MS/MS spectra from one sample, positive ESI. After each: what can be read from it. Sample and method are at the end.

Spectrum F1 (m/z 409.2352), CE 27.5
59.9754 / 221, 67.0550 / 592 [C5H7+], 69.0706 / 347 [C5H9+], 79.0552 / 340 [C6H7+], 81.0706 / 571 [C6H9+], 93.0706 / 276 [C7H9+]
95.0859 / 1000 [C7H11+], 96.9383 / 272, 97.0541 / 224, 107.0862 / 248 [C8H11+], 109.1012 / 347 [C8H13+], 121.1018 / 306 [C9H13+]
133.0853 / 262 [C6H13O3+], 161.8919 / 245, 311.2595 / 463 [C19H35O3+ (H3PO4 lost)]
-> A weak lead: LPA 16:1, C19H37O7P, [M+H]+. (p = 0.52).

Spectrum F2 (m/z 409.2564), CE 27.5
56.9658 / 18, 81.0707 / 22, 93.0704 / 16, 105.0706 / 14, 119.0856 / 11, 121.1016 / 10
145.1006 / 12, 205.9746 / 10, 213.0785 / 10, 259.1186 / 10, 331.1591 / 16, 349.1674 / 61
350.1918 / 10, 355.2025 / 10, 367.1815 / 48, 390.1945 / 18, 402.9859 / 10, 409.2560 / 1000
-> Small ions: 121.1016 C9H13+, 119.0856 C9H11+, 93.0704 C7H9+.

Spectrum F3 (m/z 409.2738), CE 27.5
79.0550 / 249 [C6H7+], 81.0706 / 339 [C6H9+], 91.0548 / 336 [C7H7+], 93.0705 / 555 [C7H9+], 95.0497 / 560 [C6H7O+], 95.0860 / 318 [C7H11+]
105.0703 / 1000 [C8H9+], 107.0860 / 304 [C8H11+], 119.0858 / 724 [C9H11+], 131.0857 / 235 [C10H11+], 145.1012 / 418 [C11H13+], 147.1169 / 410 [C11H15+]
151.0754 / 245 [C9H11O2+], 157.1013 / 297 [C12H13+], 165.0911 / 379 [C10H13O2+], 175.1119 / 327 [C12H15O+], 221.1535 / 988 [C14H21O2+], 409.2738 / 775 [precursor]
-> Likely formula C27H36O3 ([M+H]+, ion C27H37O3+). Class: Prenol lipids. (p = 0.81).
Ranked candidates for C27H36O3 [M+H]+: Apo-10'-violaxanthal, CC(C=CC=O)=CC=CC=C(C)C=CC=C(C)C=CC12OC1(C)CC(O)CC2(C)C: 0.23; CC(C=CC=O)=CC=CC=C(C)C=CC=C(C)C1C=C2C(C)(C)CC(O)CC2(C)O1 (in silico): 0.05; CC(=O)CCCC(C)(C)C(=O)C=CC(C)=CC=CC(C)=CC=CC=C(C)C=CC=O: 0.03; not listed: 0.69

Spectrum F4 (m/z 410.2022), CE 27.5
53.0395 / 102 [C4H5+], 55.0187 / 129 [C3H3O+], 69.0343 / 287 [C4H5O+], 73.0291 / 108 [C3H5O2+], 81.0342 / 321 [C5H5O+], 85.0291 / 1000 [C4H5O2+]
87.0083 / 422 [C3H3O3+], 97.0289 / 515 [C5H5O2+], 99.0445 / 155 [C5H7O2+], 100.1125 / 163, 105.0187 / 489 [C3H5O4+], 108.0448 / 147
109.0287 / 382 [C6H5O2+], 127.0391 / 866 [C6H7O3+], 145.0496 / 491 [C6H9O4+], 159.0288 / 275 [C6H7O5+], 168.1385 / 98 [C10H18NO+], 231.0497 / 203
-> Likely formula C17H28O10 ([M+NH4]+, ion C17H32NO10+). (p = 0.89).
Ranked candidates for C17H28O10 [M+NH4]+: CCCCCCCC(=O)OC1OC(COC(=O)CC(=O)O)C(O)C(O)C1O (in silico): 0.19; not listed: 0.81

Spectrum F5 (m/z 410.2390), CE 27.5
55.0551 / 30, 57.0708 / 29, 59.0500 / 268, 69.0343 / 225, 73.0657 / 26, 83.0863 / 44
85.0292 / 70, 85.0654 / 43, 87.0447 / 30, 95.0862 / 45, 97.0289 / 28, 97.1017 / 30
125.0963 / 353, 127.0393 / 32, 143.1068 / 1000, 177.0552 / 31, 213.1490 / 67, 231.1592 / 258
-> Small ions: 143.1068 C8H15O2+, 125.0963 C8H13O+. Candidate ion formulas, none certain: C18H36NO9+, score 0.46.

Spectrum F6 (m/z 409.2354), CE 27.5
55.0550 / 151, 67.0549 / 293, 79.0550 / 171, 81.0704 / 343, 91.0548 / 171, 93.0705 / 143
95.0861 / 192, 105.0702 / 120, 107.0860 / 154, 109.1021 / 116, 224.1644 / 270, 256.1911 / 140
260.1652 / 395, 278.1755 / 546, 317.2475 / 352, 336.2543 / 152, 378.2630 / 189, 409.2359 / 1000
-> Small ions: 107.0860 C8H11+, 105.0702 C8H9+, 95.0861 C7H11+, 93.0705 C7H9+, 91.0548 C7H7+, 81.0704 C6H9+.

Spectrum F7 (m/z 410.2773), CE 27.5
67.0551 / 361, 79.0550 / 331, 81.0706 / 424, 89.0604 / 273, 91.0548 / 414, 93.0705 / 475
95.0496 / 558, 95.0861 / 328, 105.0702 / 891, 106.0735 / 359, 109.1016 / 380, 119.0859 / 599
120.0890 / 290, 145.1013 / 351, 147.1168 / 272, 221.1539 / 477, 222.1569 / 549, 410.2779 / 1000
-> Small ions: 147.1168 C11H15+, 145.1013 C11H13+, 119.0859 C9H11+, 109.1016 C8H13+, 105.0702 C8H9+, 95.0861 C7H11+, 95.0496 C6H7O+, 93.0705 C7H9+, 91.0548 C7H7+, 89.0604 C4H9O2+.

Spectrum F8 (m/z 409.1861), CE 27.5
67.0551 / 234 [C5H7+], 79.0549 / 263 [C6H7+], 81.0706 / 674 [C6H9+], 91.0549 / 412 [C7H7+], 93.0704 / 555 [C7H9+], 95.0861 / 560 [C7H11+]
105.0703 / 795 [C8H9+], 107.0859 / 1000 [C8H11+], 119.0859 / 776 [C9H11+], 121.1014 / 900 [C9H13+], 133.1013 / 846 [C10H13+], 135.1170 / 916 [C10H15+]
147.1170 / 335 [C11H15+], 159.1169 / 266 [C12H15+], 161.1327 / 587 [C12H17+], 175.0238 / 713 [C6H7O6+], 189.1638 / 867 [C14H21+], 217.1589 / 392 [C15H21O+]
-> Tentative composition C21H29O8+. (p = 0.81).

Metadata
Species named by the depositors: Sagittaria trifolia
Mass spectrometer: Q Exactive
Data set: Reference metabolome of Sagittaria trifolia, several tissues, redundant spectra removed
